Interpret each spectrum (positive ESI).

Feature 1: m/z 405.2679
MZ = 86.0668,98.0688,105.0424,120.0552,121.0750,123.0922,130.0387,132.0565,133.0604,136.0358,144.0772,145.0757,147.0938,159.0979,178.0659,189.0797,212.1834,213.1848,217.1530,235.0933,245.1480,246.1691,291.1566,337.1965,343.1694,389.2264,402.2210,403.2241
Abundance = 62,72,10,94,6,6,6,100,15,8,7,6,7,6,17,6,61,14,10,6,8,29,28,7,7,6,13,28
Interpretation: By mass alone: 145.0757 C9H9N2+, 123.0922 C7H11N2+, 120.0552 C6H6N3+. No formula scored well. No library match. RT = 3.8 min

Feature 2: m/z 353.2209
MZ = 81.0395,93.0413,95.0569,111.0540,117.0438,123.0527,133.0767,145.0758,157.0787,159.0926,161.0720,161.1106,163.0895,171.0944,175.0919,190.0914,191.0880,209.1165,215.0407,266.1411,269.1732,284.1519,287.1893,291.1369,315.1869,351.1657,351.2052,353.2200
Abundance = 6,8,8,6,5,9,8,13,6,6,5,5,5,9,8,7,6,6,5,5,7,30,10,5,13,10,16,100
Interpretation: Ion formula probably C20H30N2NaO2+. A better scan would help confirm this. RT = 3.8 min

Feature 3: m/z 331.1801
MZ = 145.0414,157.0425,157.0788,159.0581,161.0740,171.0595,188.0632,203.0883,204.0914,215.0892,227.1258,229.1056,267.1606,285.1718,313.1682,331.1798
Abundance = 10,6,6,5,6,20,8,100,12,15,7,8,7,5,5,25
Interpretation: Candidate ion formulas, none certain: C14H27N4O3S+ 0.18. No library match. RT = 3.9 min

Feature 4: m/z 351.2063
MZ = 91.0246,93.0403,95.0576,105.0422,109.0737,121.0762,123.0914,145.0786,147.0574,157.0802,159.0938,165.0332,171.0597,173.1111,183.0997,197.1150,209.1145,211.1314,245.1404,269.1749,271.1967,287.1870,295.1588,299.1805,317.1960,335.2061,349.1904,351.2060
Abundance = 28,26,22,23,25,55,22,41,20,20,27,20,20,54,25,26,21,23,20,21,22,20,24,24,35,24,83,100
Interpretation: By mass alone: 123.0914 C7H11N2+, 121.0762 C7H9N2+. No formula scored well. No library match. RT = 4.0 min

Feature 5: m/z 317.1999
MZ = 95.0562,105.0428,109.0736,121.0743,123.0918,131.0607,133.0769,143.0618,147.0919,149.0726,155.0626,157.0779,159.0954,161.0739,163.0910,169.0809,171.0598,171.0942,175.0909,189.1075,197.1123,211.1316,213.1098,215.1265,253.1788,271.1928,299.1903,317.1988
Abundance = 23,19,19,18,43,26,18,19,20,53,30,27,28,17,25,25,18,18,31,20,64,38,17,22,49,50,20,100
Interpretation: Neutral losses: CH2O2 to 271.1928. By mass alone: 147.0919 C9H11N2+, 131.0607 C8H7N2+, 123.0918 C7H11N2+. No formula scored well. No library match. RT = 4.1 min

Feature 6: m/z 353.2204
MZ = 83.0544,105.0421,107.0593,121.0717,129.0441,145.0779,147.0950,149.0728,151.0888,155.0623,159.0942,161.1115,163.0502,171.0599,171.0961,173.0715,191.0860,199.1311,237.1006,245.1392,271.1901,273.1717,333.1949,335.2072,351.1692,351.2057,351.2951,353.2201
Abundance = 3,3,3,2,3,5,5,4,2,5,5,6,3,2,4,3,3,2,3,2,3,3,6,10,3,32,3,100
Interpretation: Ion formula probably C20H30N2NaO2+. A better scan would help confirm this. RT = 4.1 min

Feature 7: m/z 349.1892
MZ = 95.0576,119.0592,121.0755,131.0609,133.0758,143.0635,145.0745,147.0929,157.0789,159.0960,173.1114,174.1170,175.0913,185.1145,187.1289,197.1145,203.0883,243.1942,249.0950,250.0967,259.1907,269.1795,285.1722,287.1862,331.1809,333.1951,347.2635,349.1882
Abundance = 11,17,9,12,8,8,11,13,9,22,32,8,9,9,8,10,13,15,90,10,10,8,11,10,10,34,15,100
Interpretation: Neutral losses: CH2O2 + H2O to 285.1722. By mass alone: 133.0758 C8H9N2+, 121.0755 C7H9N2+. No formula scored well. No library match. RT = 4.1 min

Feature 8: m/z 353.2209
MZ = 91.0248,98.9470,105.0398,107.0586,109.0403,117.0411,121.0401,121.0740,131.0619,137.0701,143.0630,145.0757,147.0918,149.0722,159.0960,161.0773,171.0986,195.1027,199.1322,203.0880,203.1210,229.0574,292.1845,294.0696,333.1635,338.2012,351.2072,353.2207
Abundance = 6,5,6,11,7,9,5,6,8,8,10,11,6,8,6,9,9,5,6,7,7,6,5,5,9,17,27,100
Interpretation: Ion formula probably C20H30N2NaO2+. A better scan would help confirm this. RT = 4.2 min

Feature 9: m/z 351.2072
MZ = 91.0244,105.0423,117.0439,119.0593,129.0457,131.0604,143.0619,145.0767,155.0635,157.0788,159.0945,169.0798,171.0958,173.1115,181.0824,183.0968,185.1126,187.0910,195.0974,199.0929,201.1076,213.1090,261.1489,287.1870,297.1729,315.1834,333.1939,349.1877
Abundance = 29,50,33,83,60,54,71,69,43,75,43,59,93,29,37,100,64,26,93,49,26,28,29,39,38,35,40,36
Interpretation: By mass alone: 131.0604 C8H7N2+, 117.0439 C7H5N2+. No formula scored well. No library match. RT = 4.2 min

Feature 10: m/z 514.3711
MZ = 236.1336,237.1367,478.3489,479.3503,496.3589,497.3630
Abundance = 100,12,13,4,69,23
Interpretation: Neutral losses: H2O to 496.3589, 2 H2O to 478.3489. No formula scored well. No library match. RT = 4.3 min

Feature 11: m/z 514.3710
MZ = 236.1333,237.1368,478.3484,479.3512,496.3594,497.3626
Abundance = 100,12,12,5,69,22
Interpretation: Neutral losses: H2O to 496.3594, 2 H2O to 478.3484. No formula scored well. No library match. RT = 4.3 min

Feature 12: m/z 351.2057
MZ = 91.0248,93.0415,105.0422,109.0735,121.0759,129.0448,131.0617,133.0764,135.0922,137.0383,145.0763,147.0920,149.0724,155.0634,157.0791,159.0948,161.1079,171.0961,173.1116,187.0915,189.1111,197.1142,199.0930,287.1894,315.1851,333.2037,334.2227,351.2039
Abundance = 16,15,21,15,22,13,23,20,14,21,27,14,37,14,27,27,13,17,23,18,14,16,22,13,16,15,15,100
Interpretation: Neutral losses: 2 H2O to 315.1851, CH2O2 + H2O to 287.1894. By mass alone: 147.0920 C9H11N2+, 145.0763 C9H9N2+, 133.0764 C8H9N2+, 129.0448 C8H5N2+, 121.0759 C7H9N2+. No formula scored well. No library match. RT = 4.3 min

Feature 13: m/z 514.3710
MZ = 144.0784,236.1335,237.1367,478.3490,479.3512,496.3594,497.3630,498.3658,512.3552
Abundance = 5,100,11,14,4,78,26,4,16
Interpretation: Neutral losses: H2O to 496.3594, 2 H2O to 478.3490. No formula scored well. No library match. RT = 4.3 min

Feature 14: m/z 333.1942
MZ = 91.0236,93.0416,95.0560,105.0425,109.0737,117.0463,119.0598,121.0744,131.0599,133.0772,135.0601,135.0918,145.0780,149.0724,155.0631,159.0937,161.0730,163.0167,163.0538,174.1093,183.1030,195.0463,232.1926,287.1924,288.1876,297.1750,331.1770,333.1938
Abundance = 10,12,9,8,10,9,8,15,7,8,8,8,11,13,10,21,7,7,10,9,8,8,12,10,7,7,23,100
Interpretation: By mass alone: 135.0918 C8H11N2+, 131.0599 C8H7N2+, 119.0598 C7H7N2+. No formula scored well. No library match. RT = 4.3 min

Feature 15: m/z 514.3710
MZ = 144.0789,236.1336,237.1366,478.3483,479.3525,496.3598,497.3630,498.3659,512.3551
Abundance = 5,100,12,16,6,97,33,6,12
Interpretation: Neutral losses: H2O to 496.3598, 2 H2O to 478.3483. No formula scored well. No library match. RT = 4.4 min

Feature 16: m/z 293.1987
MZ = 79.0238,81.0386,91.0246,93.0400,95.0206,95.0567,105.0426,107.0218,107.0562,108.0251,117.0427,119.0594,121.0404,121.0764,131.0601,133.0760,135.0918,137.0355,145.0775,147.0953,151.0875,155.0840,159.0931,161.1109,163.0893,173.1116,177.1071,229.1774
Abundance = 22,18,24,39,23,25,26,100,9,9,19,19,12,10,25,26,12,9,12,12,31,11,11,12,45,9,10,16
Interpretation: By mass alone: 135.0918 C8H11N2+, 133.0760 C8H9N2+, 131.0601 C8H7N2+, 121.0764 C7H9N2+. No formula scored well. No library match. RT = 4.4 min

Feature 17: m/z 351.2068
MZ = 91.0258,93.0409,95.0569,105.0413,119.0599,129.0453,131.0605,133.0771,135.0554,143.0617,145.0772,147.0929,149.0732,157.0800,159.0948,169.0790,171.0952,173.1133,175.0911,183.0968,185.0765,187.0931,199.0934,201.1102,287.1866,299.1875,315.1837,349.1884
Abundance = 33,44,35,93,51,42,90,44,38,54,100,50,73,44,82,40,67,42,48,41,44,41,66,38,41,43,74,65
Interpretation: Neutral losses: 2 H2O to 315.1837. By mass alone: 131.0605 C8H7N2+, 119.0599 C7H7N2+. No formula scored well. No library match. RT = 4.4 min

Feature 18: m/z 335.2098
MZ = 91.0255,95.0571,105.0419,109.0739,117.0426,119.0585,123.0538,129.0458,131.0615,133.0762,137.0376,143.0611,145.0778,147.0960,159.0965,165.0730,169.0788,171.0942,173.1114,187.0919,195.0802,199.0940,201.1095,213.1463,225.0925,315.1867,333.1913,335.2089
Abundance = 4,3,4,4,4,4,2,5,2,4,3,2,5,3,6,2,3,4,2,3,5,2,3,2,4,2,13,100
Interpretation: By mass alone: 133.0762 C8H9N2+. No formula scored well. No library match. RT = 4.5 min

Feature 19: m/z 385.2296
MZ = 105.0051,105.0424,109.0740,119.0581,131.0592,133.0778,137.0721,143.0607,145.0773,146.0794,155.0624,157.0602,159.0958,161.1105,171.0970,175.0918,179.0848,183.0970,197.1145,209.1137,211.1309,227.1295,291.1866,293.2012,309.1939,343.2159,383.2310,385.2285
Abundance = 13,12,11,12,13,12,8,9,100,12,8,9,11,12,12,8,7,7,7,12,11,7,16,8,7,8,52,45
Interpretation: By mass alone: 157.0602 C6H9N2O3+, 143.0607 C9H7N2+. No formula scored well. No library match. RT = 4.5 min

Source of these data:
Organism or sample type: Cortinarius anomalus
Instrument: impact HD
Extract: methanol
Setting: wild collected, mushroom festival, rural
Material: mushroom fruiting body tissue
Study: Mount Pisgah Mushrooms 2019 Samples
MassIVE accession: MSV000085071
